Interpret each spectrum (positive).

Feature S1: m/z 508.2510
mass=84.0810, y=76, id=C5H10N+ / mass=86.0976, y=144, id=C5H12N+ / mass=110.0718, y=999, id=C5H8N3+ / mass=120.0813, y=78, id=C8H10N+ / mass=129.1030, y=137, id=C6H13N2O+ / mass=209.1026, y=141, id=C8H17O6+ / mass=213.0859, y=79 / mass=213.1255, y=93 / mass=227.1142, y=450 / mass=228.1191, y=96 / mass=244.1665, y=203, id=C11H22N3O3+ / mass=391.2091, y=295, id=C18H27N6O4+ / mass=419.2025, y=178 / mass=508.2520, y=300, id=C22H34N7O7+ precursor.
Result: Ion C22H34N7O7+, likely [M+H]+ of C22H33N7O7; structure open. Class: Polypeptides. This scan alone may not settle the call. Elutes at 148 s.
Chance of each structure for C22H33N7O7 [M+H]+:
  CCC(C)C(NC(=O)CNC(=O)C1CCC(=O)N1)C(=O)NC(Cc1cnc[nH]1)C(=O)NC(C)C(=O)O (in silico): 0.17
  none of these: 0.83

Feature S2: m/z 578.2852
mass=185.0912, y=197, id=C6H11N5O2+• / mass=203.1024, y=109, id=C8H15N2O4+ / mass=217.1193, y=185, id=C9H17N2O4+ / mass=229.1553, y=999, id=C11H21N2O3+ / mass=259.0753, y=111 / mass=268.1304, y=173, id=C12H18N3O4+ / mass=312.1908, y=191 / mass=314.1715, y=173, id=C14H24N3O5+ / mass=332.1283, y=225, id=C13H22N3O5S+ / mass=350.1391, y=188, id=C13H24N3O6S+ / mass=363.1763, y=107, id=C15H27N2O8+ / mass=376.1901, y=290, id=C16H30N3O5S+ / mass=428.2137, y=137 / mass=514.2880, y=191, id=C23H40N5O8+.
Result: Ion C24H44N5O9S+, likely [M+H]+ of C24H43N5O9S; structure open. Elutes at 148 s.
Chance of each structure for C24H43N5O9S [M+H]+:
  CC(C)CC(NC(=O)C1CCCN1C(=O)C(CCS(C)=O)NC(=O)C(NC(=O)C(N)C(C)O)C(C)O)C(=O)O (in silico): 0.07
  CCC(C)C(NC(=O)C1CCCN1C(=O)C(CCS(C)=O)NC(=O)C(NC(=O)C(N)C(C)O)C(C)O)C(=O)O (in silico): 0.03
  none of these: 0.90

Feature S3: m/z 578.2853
mass=120.0479, y=162, id=C4H10NOS+ / mass=185.0918, y=273, id=C8H13N2O3+ / mass=203.1030, y=146, id=C8H15N2O4+ / mass=217.1224, y=177, id=C14H17O2+ / mass=229.1554, y=999, id=C11H21N2O3+ / mass=268.1298, y=175, id=C12H18N3O4+ / mass=312.1927, y=221, id=C15H26N3O4+ / mass=314.1690, y=223 / mass=331.1599, y=154 / mass=332.1277, y=239, id=C13H22N3O5S+ / mass=350.1388, y=221, id=C13H24N3O6S+ / mass=376.1905, y=246, id=C16H30N3O5S+ / mass=428.2142, y=277 / mass=514.2879, y=210, id=C23H40N5O8+.
Result: Ion C24H44N5O9S+, likely [M+H]+ of C24H43N5O9S; structure open. Elutes at 151 s.
Chance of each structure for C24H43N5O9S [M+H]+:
  CC(C)CC(NC(=O)C1CCCN1C(=O)C(CCS(C)=O)NC(=O)C(NC(=O)C(N)C(C)O)C(C)O)C(=O)O (in silico): 0.07
  CCC(C)C(NC(=O)C1CCCN1C(=O)C(CCS(C)=O)NC(=O)C(NC(=O)C(N)C(C)O)C(C)O)C(=O)O (in silico): 0.03
  none of these: 0.90

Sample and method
Sample origin: Escherichia coli
Instrument: impact HD
Sample: strain: BL21; extract: methanol-water (4:1); genotype: carries pCap05 vector with Akkermansia BGC
Dataset: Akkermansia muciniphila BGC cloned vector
